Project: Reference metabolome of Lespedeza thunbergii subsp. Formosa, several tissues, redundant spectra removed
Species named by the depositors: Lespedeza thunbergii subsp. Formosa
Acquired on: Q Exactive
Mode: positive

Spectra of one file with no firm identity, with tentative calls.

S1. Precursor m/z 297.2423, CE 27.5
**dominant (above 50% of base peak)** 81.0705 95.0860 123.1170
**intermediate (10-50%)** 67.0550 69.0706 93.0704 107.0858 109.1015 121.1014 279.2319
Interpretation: Tentatively the lipid FA 18:1;O2 (C18H34O4, [M+H-H2O]+).
Peak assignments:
  279.2319: C18H31O2+ loss of H2O
  123.1170: C9H15+
  121.1014: C9H13+
  109.1015: C8H13+
  107.0858: C8H11+
  95.0860: C7H11+
  93.0704: C7H9+
  81.0705: C6H9+
  69.0706: C5H9+
  67.0550: C5H7+

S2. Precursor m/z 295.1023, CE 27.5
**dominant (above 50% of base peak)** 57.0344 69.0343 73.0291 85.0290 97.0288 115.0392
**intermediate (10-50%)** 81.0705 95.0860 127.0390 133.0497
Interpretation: Losses from the precursor: C6H10O5 to 133.0497, C6H12O6 to 115.0392. Fragments with one fitting formula: 133.0497 C5H9O4+, 127.0390 C6H7O3+, 115.0392 C5H7O3+, 97.0288 C5H5O2+, 95.0860 C7H11+, 85.0290 C4H5O2+, 81.0705 C6H9+, 73.0291 C3H5O2+.

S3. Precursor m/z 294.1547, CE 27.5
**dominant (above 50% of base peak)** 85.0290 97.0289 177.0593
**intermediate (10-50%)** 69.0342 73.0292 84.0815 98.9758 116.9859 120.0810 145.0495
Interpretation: Best ion formula, uncertain: C12H24NO7+.
Peak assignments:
  145.0495: C6H9O4+
  120.0810: C8H10N+
  97.0289: C5H5O2+
  85.0290: C4H5O2+
  84.0815: C5H10N+
  73.0292: C3H5O2+
  69.0342: C4H5O+
Ranked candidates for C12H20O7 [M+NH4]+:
  CCCC=CC(=O)OC1OC(CO)C(O)C(O)C1O, p=5%
  OCC1OC(OOC2=CCCCC2)C(O)C(O)C1O, p=4%
  O=C1CCC(OC2OC(CO)C(O)C(O)C2O)CC1, p=3%
  something else, p=88%

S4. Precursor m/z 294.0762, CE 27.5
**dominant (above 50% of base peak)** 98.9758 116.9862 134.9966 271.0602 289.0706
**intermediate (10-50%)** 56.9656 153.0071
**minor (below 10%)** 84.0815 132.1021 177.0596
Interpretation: Fragments with one fitting formula: 132.1021 C6H14NO2+, 84.0815 C5H10N+.

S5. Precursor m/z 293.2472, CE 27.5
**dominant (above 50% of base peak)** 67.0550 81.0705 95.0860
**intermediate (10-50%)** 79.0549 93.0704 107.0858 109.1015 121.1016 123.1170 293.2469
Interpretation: Tentatively the lipid FA 18:3 methyl ester (C19H32O2, [M+H]+).
Peak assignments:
  293.2469: precursor
  123.1170: C9H15+
  121.1016: C9H13+
  109.1015: C8H13+
  107.0858: C8H11+
  95.0860: C7H11+
  93.0704: C7H9+
  81.0705: C6H9+
  79.0549: C6H7+
  67.0550: C5H7+

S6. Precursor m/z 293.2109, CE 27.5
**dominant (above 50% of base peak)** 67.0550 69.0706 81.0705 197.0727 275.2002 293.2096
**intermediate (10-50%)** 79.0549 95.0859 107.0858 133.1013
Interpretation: Losses from the precursor: H2O to 275.2002. Fragments with one fitting formula: 133.1013 C10H13+, 107.0858 C8H11+, 95.0859 C7H11+, 81.0705 C6H9+, 79.0549 C6H7+.

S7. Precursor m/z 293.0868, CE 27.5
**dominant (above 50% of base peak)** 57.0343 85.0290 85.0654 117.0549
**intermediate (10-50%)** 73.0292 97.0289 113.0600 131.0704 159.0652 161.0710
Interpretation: Likely formula C11H16O9 ([M+H]+, ion C11H17O9+).
Peak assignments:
  159.0652: C7H11O4+
  131.0704: C6H11O3+
  117.0549: C5H9O3+
  113.0600: C6H9O2+
  97.0289: C5H5O2+
  85.0654: C5H9O+
  85.0290: C4H5O2+
  73.0292: C3H5O2+
  57.0343: C3H5O+

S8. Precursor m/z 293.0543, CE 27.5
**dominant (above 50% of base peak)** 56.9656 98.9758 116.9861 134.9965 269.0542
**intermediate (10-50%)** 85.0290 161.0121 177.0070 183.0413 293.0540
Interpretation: Reads as calcium adduct ion (CaC9H17O8+).

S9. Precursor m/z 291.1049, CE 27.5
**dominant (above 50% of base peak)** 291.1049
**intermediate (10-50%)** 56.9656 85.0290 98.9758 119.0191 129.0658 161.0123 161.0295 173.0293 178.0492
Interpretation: Reads as calcium adduct ion (CaC10H23N2O3S+).

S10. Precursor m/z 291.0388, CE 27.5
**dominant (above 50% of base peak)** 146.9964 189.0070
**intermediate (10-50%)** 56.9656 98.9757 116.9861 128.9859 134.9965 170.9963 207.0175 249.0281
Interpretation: Reads as calcium adduct ion (CaC9H15O8+).

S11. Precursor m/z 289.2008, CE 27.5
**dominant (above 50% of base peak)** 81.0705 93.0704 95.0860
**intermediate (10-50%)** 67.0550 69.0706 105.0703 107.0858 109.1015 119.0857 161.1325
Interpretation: Likely formula C15H28O5 ([M+H]+, ion C15H29O5+).
Peak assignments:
  161.1325: C12H17+
  119.0857: C9H11+
  109.1015: C8H13+
  107.0858: C8H11+
  105.0703: C8H9+
  95.0860: C7H11+
  93.0704: C7H9+
  81.0705: C6H9+
  69.0706: C5H9+
  67.0550: C5H7+

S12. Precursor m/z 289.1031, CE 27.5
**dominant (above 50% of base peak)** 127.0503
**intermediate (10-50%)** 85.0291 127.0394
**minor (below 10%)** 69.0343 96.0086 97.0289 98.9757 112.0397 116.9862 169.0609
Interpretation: Likely formula C11H16N2O7 ([M+H]+, ion C11H17N2O7+).
Peak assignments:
  169.0609: C7H9N2O3+
  127.0503: C5H7N2O2+
  127.0394: C6H7O3+
  112.0397: C5H6NO2+
  97.0289: C5H5O2+
  96.0086: C4H2NO2+
  85.0291: C4H5O2+
  69.0343: C4H5O+
Ranked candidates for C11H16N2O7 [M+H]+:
  Cc1cn(C2OC(CO)C(O)C(O)C2O)c(=O)[nH]c1=O, p=39%
  Cc1cn(C2(CO)OC(CO)C(O)C2O)c(=O)[nH]c1=O, p=6%
  Cc1cn(C2OC(CO)(CO)C(O)C2O)c(=O)[nH]c1=O, p=6%
  Cc1cn(C2OC(C(O)CO)C(O)C2O)c(=O)[nH]c1=O, p=4%
  something else, p=45%

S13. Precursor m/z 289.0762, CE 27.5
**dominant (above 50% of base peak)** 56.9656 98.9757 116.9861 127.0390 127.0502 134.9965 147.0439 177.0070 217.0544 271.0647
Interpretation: Fragments with one fitting formula: 127.0502 C5H7N2O2+.

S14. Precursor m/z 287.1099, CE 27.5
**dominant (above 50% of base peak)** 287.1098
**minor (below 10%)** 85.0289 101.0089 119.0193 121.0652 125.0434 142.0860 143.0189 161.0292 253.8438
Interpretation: Fragments with one fitting formula: 121.0652 C8H9O+, 85.0289 C4H5O2+.

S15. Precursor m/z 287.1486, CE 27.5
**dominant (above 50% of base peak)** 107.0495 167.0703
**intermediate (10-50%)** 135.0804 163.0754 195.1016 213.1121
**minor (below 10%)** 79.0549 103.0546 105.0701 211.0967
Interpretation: [M+H]+ of C14H22O6; best candidate, uncertain: COc1cc(CCCO)cc(OC)c1OC(CO)CO. Class: Benzene and substituted derivatives.
Peak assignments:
  213.1121: C11H17O4+ loss of C3H6O2
  211.0967: C11H15O4+ loss of C3H8O2
  195.1016: C11H15O3+ loss of C3H8O3
  167.0703: C9H11O3+
  135.0804: C9H11O+
  107.0495: C7H7O+
  105.0701: C8H9+
  103.0546: C8H7+
  79.0549: C6H7+
Ranked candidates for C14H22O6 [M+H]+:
  COc1cc(CCCO)cc(OC)c1OC(CO)CO, p=67%
  something else, p=33%
